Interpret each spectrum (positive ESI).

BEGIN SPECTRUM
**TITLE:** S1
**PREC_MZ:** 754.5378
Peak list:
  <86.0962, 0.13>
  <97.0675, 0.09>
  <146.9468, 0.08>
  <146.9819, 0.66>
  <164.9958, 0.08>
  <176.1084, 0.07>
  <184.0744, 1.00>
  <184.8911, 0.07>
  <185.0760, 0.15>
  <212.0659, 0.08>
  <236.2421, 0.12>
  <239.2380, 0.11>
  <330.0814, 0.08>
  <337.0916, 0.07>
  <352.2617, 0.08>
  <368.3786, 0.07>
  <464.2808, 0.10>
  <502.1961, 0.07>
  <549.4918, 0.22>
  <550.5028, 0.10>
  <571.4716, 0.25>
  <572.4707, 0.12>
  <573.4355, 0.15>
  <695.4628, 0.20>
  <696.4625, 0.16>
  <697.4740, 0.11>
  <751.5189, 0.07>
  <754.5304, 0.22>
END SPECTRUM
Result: Probably PC 34:4, C42H77NO8P, as [M]+. Confidence 0.76. tR 5.0 min.
Fragment ions: 86.0962 = C5H12N+ | 146.9468 = C3O5P+ | 164.9958 = C4H6O5P+ | 176.1084 = C11H14NO+ | 239.2380 = C16H31O+ | 464.2808 = C22H43NO7P+ | 550.5028 = C38H64NO+ | 571.4716 = C37H63O4+ (C5H14NO4P lost) | 572.4707 = C36H62NO4+ (C6H15O4P lost) | 695.4628 = C39H68O8P+ (C3H9N lost) | 696.4625 = C38H67NO8P+ (C4H10 lost) | 754.5304 = C42H77NO8P+ precursor

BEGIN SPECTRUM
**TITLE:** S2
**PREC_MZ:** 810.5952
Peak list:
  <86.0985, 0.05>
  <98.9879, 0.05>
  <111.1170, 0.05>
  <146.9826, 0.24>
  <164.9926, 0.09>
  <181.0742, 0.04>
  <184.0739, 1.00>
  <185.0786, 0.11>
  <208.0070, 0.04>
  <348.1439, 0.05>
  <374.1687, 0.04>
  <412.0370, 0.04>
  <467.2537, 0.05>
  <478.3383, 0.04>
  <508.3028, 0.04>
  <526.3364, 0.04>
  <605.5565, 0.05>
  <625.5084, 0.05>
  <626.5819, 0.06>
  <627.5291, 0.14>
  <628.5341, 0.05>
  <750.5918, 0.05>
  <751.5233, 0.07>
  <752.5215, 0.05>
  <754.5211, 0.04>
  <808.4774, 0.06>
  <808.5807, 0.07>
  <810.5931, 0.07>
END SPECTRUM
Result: Probably PC 38:4, C46H84NO8P, as [M+H]+. Confidence 0.84. tR 5.0 min.
Fragment ions: 111.1170 = C8H15+ | 184.0739 = C5H15NO4P+ | 467.2537 = C25H40O6P+ | 751.5233 = C43H76O8P+ (C3H9N lost) | 752.5215 = C42H75NO8P+ (C4H10 lost) | 810.5931 = C46H85NO8P+ precursor

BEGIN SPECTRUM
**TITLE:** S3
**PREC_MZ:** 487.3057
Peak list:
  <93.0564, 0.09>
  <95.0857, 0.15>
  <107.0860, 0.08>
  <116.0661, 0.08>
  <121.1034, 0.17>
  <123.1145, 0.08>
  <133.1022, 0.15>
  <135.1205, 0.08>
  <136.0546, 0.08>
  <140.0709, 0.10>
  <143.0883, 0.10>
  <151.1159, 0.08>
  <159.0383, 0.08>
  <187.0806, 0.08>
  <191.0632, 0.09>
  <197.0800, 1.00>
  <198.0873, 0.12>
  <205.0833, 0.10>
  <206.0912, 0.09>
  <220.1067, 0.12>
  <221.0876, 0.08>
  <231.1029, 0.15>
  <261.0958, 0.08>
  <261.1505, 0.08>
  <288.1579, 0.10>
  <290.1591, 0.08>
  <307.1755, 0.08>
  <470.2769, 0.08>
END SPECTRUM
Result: Tentative composition C29H43O6+. A better scan would help confirm this. Confidence 0.89. tR 5.4 min.
Fragment ions: 95.0857 = C7H11+ | 107.0860 = C8H11+ | 133.1022 = C10H13+ | 197.0800 = C10H13O4+ | 231.1029 = C14H15O3+ | 261.1505 = C16H21O3+

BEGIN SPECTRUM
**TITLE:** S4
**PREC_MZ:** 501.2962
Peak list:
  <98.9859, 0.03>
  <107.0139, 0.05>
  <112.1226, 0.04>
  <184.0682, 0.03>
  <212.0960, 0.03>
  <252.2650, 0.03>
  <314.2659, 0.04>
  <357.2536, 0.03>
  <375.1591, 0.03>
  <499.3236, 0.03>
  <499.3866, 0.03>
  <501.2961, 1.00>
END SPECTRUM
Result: Ion formula C24H47NaO7P+; adduct and structure open. This ion alone may not settle the call. tR 5.5 min.

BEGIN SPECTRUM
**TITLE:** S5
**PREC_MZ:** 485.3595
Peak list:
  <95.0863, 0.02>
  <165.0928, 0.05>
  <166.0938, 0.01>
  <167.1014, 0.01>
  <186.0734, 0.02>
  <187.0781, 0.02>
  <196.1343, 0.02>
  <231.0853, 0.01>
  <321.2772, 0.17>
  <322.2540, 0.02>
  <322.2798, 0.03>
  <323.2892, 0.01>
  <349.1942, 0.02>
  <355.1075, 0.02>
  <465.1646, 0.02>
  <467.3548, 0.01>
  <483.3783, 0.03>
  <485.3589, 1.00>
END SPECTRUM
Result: Tentative composition C29H50NaO4+. This ion alone may not settle the call. Confidence 0.71. tR 5.5 min.
Fragment ions: 95.0863 = C7H11+ | 485.3589 = C29H50NaO4+ precursor

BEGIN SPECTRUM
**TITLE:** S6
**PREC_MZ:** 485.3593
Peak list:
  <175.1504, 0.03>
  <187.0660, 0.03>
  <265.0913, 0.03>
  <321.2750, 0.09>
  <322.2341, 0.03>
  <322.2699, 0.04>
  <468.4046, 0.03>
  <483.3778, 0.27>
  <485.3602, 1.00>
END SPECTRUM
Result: Tentative composition C29H50NaO4+. This ion alone may not settle the call. tR 5.7 min.

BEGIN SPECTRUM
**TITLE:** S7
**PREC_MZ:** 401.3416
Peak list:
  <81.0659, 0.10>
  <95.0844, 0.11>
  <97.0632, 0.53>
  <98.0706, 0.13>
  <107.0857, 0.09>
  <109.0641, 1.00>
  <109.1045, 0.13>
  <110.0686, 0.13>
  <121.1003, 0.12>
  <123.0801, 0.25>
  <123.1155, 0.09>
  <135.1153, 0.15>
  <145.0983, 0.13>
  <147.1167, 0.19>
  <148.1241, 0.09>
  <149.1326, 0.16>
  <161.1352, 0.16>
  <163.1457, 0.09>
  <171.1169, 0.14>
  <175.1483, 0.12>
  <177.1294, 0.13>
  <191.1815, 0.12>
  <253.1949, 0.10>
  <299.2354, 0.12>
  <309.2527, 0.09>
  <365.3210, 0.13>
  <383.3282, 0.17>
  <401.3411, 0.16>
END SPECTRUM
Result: Ion C27H45O2+, likely [M+H]+ of C27H44O2; structure open. Confidence 0.88. tR 5.7 min.
Candidates for C27H44O2 [M+H]+, with the chance of each: CC(C)CC(O)CC(C)C1CCC2C3CCC4=CC(=O)CCC4(C)C3CCC12C (0.35) | CC(C)CCCC(C)C1(O)CCC2C3CCC4=CC(=O)CCC4(C)C3CCC21C (0.07) | 3-oxocholest-4-en-26-ol, CC(CO)CCCC(C)C1CCC2C3CCC4=CC(=O)CCC4(C)C3CCC12C (0.05) | none of these (0.53)
Fragment ions: 95.0844 = C7H11+ | 107.0857 = C8H11+ | 109.0641 = C7H9O+ | 121.1003 = C9H13+ | 123.0801 = C8H11O+ | 147.1167 = C11H15+ | 149.1326 = C11H17+ | 171.1169 = C13H15+ | 175.1483 = C13H19+ | 299.2354 = C21H31O+ (C6H14O lost) | 365.3210 = C27H41+ (2 H2O lost) | 383.3282 = C27H43O+ (H2O lost) | 401.3411 = C27H45O2+ precursor

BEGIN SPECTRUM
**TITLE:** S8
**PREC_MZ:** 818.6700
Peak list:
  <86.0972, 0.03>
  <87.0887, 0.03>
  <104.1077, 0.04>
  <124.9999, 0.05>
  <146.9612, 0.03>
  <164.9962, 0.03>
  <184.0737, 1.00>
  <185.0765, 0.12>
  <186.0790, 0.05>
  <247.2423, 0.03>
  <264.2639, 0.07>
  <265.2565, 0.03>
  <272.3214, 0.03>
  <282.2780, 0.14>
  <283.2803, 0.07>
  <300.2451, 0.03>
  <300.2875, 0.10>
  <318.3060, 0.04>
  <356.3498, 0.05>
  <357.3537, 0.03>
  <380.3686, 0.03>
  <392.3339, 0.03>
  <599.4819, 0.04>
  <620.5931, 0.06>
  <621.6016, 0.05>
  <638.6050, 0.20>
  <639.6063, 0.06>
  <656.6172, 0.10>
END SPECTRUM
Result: Mass differences fit C6H10O5 to 656.6172, C6H12O6 to 638.6050. tR 5.8 min.

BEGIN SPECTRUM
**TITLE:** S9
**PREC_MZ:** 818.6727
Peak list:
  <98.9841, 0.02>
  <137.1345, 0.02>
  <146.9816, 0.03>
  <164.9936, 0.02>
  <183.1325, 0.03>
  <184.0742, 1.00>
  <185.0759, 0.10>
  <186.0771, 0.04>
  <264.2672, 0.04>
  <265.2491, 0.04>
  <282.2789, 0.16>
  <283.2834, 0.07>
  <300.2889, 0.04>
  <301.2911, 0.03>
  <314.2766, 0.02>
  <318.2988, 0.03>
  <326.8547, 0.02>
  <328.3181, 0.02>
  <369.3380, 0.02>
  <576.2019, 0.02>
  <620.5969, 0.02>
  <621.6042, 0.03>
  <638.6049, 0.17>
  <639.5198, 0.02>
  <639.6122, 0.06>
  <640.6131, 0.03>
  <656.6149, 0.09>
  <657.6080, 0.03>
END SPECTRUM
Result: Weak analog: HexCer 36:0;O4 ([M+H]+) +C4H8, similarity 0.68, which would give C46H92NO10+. tR 6.1 min.

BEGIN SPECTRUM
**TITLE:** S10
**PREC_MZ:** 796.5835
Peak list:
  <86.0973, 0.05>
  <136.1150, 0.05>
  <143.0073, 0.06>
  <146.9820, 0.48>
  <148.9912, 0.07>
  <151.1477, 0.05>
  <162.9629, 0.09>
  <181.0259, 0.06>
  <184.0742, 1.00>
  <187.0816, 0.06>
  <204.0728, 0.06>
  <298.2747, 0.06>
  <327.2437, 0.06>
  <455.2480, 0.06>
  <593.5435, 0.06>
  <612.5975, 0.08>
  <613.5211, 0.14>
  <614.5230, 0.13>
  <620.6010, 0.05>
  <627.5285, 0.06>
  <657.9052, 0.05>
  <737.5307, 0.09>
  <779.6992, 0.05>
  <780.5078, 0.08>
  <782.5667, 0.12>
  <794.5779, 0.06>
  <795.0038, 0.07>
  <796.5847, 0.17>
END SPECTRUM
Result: Tentative composition C45H83NO8P+. tR 6.1 min.
Fragment ions: 86.0973 = C5H12N+ | 151.1477 = C11H19+ | 181.0259 = C5H10O5P+ | 184.0742 = C5H15NO4P+ | 298.2747 = C18H36NO2+ | 613.5211 = C40H69O4+ (C5H14NO4P lost) | 614.5230 = C36H73NO4P+ (C9H10O4 lost) | 620.6010 = C40H78NO3+ (C5H5O5P lost) | 782.5667 = C44H81NO8P+ (CH2 lost)

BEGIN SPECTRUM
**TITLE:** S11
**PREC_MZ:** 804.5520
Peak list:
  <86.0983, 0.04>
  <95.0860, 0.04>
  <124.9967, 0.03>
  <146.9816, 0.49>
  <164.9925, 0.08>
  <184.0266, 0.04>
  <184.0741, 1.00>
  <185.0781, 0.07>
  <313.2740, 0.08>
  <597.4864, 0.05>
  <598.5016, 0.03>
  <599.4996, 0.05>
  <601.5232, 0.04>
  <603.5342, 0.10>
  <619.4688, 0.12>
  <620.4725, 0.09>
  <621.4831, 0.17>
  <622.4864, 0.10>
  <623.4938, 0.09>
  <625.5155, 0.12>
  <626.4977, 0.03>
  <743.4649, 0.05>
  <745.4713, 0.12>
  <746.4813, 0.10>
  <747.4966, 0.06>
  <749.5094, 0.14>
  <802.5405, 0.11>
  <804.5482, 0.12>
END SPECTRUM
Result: Probably PC 38:7, C46H78NO8P, as [M+H]+. Confidence 0.88. tR 6.2 min.
Fragment ions: 95.0860 = C7H11+ | 184.0741 = C5H15NO4P+ | 313.2740 = C19H37O3+ | 603.5342 = C39H71O4+ | 746.4813 = C42H69NO8P+ (C4H10 lost) | 747.4966 = C43H72O8P+ (C3H7N lost) | 749.5094 = C43H74O8P+ (C3H5N lost) | 804.5482 = C46H79NO8P+ precursor

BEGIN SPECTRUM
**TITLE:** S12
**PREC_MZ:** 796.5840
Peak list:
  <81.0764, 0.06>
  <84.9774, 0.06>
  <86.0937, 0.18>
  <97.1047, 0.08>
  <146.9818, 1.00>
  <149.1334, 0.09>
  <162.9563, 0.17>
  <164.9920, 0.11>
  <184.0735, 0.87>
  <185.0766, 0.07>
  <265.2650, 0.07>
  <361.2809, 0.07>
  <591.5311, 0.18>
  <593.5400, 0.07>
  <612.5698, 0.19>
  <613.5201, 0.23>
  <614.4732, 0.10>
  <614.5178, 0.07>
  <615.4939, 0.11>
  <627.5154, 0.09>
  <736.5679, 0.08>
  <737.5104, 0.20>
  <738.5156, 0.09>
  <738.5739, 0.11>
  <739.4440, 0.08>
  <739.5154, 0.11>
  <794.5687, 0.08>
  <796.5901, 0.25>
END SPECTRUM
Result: Tentative composition C45H83NO8P+. Likely class: Glycerophospholipids. Confidence 0.80. tR 6.2 min.
Fragment ions: 149.1334 = C11H17+ | 184.0735 = C5H15NO4P+ | 612.5698 = C41H74NO2+ (C4H9O6P lost) | 613.5201 = C40H69O4+ (C5H14NO4P lost) | 614.4732 = C31H69NO8P+ (C14H14 lost) | 614.5178 = C39H68NO4+ (C6H15O4P lost) | 736.5679 = C43H79NO6P+ (C2H4O2 lost) | 737.5104 = C42H74O8P+ (C3H9N lost) | 796.5901 = C45H83NO8P+ precursor

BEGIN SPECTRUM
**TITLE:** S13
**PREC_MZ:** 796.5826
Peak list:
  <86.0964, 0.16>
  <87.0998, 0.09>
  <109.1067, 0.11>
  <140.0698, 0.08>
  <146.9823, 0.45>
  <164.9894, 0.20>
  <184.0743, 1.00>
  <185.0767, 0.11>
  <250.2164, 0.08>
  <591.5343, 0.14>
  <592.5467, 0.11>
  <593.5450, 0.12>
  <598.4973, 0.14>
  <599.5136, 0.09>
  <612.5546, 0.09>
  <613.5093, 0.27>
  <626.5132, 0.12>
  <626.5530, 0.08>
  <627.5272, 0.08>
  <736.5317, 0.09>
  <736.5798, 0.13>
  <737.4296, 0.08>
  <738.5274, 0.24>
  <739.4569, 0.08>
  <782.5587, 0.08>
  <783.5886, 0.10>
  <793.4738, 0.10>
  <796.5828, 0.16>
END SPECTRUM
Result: Ion C45H83NO8P+, likely [M+H]+ of C45H82NO8P; structure open. Confidence 0.76. tR 6.2 min.
Fragment ions: 86.0964 = C5H12N+ | 140.0698 = C7H10NO2+ | 250.2164 = C16H28NO+ | 591.5343 = C38H71O4+ | 599.5136 = C36H72O4P+ (C9H11NO4 lost) | 626.5530 = C41H72NO3+ (C4H11O5P lost) | 736.5317 = C42H75NO7P+ (C3H8O lost) | 796.5828 = C45H83NO8P+ precursor

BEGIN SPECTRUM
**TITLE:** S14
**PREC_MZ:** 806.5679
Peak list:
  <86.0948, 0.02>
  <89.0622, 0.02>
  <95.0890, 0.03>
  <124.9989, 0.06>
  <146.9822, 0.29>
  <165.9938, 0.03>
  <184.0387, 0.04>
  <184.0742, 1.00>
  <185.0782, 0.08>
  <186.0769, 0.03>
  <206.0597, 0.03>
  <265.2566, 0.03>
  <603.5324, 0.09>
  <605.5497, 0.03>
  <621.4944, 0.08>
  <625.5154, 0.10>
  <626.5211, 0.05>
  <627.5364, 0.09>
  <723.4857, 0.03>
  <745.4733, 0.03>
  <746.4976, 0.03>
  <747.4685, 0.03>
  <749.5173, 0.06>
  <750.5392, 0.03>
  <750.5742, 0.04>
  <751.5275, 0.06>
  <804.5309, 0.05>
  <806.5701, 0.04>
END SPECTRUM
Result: A weak lead: PC 38:6, C46H80NO8P, [M+H]+. Confidence 0.58. tR 6.3 min.
Fragment ions: 124.9989 = C2H6O4P+ | 184.0387 = C11H6NO2+ | 184.0742 = C5H15NO4P+ | 603.5324 = C39H71O4+ | 627.5364 = C41H71O4+ (C5H10NO4P lost) | 749.5173 = C43H74O8P+ (C3H7N lost) | 750.5742 = C44H81NO6P+ (C2O2 lost) | 751.5275 = C43H76O8P+ (C3H5N lost) | 806.5701 = C46H81NO8P+ precursor

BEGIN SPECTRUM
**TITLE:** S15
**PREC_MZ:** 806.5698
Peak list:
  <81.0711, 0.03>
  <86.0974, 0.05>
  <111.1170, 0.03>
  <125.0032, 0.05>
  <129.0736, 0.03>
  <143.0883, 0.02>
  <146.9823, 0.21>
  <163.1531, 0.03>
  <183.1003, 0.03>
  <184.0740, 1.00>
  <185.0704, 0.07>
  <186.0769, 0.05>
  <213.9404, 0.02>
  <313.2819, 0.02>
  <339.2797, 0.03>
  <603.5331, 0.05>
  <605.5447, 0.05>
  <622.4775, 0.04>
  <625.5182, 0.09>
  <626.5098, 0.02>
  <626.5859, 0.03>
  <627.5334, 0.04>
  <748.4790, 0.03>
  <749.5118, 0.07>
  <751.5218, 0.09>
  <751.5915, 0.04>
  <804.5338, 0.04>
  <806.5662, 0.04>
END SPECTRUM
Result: Ion C46H81NO8P+, likely [M+H]+ of C46H80NO8P; structure open. Likely class: Glycerophospholipids. Confidence 0.83. tR 6.4 min.
Fragment ions: 86.0974 = C5H12N+ | 184.0740 = C5H15NO4P+ | 603.5331 = C39H71O4+ | 749.5118 = C43H74O8P+ (C3H7N lost) | 751.5218 = C43H76O8P+ (C3H5N lost) | 806.5662 = C46H81NO8P+ precursor

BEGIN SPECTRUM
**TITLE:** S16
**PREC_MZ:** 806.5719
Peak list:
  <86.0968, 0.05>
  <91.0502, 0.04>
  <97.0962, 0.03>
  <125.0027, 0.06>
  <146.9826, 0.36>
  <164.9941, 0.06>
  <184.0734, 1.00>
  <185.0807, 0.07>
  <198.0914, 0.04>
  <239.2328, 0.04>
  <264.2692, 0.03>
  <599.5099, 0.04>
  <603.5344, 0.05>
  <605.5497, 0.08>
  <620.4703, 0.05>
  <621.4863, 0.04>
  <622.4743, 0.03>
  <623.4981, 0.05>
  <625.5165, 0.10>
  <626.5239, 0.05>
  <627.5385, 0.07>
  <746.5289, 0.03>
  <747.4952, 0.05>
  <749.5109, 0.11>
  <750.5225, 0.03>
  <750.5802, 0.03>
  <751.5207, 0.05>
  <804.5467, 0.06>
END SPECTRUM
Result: A weak lead: PC 38:6, C46H80NO8P, [M+H]+. Confidence 0.59. tR 6.5 min.
Fragment ions: 86.0968 = C5H12N+ | 164.9941 = C4H6O5P+ | 184.0734 = C5H15NO4P+ | 185.0807 = C9H13O4+ | 603.5344 = C39H71O4+ | 605.5497 = C39H73O4+ | 620.4703 = C33H67NO7P+ (C13H14O lost) | 626.5239 = C37H73NO4P+ (C9H8O4 lost) | 747.4952 = C43H72O8P+ (C3H9N lost) | 749.5109 = C43H74O8P+ (C3H7N lost)

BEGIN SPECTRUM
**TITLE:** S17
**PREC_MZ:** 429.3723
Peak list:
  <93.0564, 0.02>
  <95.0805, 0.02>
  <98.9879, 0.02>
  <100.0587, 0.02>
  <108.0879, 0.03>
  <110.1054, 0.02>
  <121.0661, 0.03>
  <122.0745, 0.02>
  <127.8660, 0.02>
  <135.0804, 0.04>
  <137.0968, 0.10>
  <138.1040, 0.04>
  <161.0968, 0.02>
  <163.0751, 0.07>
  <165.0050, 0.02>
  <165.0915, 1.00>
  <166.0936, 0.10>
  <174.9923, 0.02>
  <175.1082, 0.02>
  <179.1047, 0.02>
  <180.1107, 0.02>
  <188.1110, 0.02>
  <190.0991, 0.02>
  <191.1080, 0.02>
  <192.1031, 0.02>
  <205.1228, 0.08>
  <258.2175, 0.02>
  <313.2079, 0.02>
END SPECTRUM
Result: Ion C29H49O2+, likely [M+H]+ of C29H48O2; structure open. Confidence 0.82. tR 6.5 min.
Candidates for C29H48O2 [M+H]+, with the chance of each: Cc1c(C)c2c(c(C)c1O)CCC(C)(C=CCC(C)CCCC(C)CCCC(C)C)O2 (0.19) | Cc1c(C)c2c(c(C)c1O)CCC(C)(CCCC(C)CCCC(C)CCC1CC1C)O2 (0.05) | C=C(C)C(CCC(C)CCCC(C)C)CCC1(C)CCc2c(C)c(O)c(C)c(C)c2O1 (0.04) | CCCCCCCCCCCCCC=CCC1(C)CCc2c(C)c(O)c(C)c(C)c2O1 (0.03) | none of these (0.69)
Fragment ions: 137.0968 = C9H13O+ | 163.0751 = C10H11O2+ | 165.0915 = C10H13O2+ | 205.1228 = C13H17O2+

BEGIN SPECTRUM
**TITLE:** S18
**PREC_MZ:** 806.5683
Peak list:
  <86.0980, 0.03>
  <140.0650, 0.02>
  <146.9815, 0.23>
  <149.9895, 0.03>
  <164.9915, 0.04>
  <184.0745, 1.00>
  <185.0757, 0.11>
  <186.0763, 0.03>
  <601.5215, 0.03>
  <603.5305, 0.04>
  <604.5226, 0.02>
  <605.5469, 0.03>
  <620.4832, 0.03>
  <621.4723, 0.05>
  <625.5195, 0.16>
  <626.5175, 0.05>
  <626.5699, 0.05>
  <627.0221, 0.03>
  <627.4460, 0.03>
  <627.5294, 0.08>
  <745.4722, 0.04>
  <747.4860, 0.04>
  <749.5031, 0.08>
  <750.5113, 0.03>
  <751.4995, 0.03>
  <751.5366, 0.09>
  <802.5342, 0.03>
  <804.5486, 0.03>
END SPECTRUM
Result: Ion C46H81NO8P+, likely [M+H]+ of C46H80NO8P; structure open. Confidence 0.85. tR 6.5 min.

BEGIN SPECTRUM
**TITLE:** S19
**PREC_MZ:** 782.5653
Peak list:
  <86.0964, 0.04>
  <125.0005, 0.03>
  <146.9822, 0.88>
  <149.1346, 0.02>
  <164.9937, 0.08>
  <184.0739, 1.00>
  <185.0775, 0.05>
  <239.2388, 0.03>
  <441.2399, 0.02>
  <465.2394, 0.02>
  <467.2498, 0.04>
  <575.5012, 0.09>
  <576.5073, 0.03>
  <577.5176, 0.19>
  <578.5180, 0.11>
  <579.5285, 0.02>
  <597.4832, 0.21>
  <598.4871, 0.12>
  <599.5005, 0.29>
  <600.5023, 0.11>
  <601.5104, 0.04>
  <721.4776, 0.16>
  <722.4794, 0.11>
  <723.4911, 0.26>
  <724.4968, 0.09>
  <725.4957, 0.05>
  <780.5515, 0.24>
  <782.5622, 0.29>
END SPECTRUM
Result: Tentative composition C42H82NNaO8P+. Confidence 0.64. tR 6.7 min.
Fragment ions: 86.0964 = C5H12N+ | 146.9822 = C2H5NaO4P+ | 578.5180 = C36H68NO4+ | 723.4911 = C39H73NaO8P+ (C3H9N lost) | 782.5622 = C42H82NNaO8P+ precursor

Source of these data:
Source: Mus musculus
Instrument: impact
Study design: Fecal metabolomics of ApoE knockout mice kept under normal oxygen or hypoxia, with some animals also given antibiotics. The design tests how hypoxia and antibiotic treatment change the fecal metabolome.
Genotype: ApoE knockout
Material: feces
Project: ApoE-Knockout Mice Hypoxia Antibiotics
Accession: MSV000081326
